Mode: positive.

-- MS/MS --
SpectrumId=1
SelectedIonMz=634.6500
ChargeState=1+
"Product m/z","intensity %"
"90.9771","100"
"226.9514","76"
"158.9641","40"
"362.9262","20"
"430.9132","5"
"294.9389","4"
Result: Reads as inorganic or metal-containing ion. RT = 725 s

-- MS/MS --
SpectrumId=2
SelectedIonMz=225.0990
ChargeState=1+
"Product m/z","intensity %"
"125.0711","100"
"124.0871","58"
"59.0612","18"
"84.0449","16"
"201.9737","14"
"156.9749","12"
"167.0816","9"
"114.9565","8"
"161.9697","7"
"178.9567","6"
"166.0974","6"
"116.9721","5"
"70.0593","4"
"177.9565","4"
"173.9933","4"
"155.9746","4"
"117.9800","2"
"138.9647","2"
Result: Reads as inorganic or metal-containing ion. This scan alone may not settle the call. RT = 726 s

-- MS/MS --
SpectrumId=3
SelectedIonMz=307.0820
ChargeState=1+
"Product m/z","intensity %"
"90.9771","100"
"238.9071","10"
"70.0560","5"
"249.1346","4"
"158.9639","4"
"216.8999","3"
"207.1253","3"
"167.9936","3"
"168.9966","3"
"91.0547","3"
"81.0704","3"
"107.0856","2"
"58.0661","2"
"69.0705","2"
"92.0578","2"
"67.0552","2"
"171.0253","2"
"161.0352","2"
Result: Best ion formula, uncertain: C16H11N4O3+. This spectrum alone may not be enough to confirm it. Much of the strong signal is not assigned to this ion. RT = 726 s

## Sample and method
Acquired on: Q Exactive
This injection: run type: blank; method: polar-C18, positive PRM, Q Exactive Plus
Project: Massive UTEP BB Pos PRM 04192019
Accession: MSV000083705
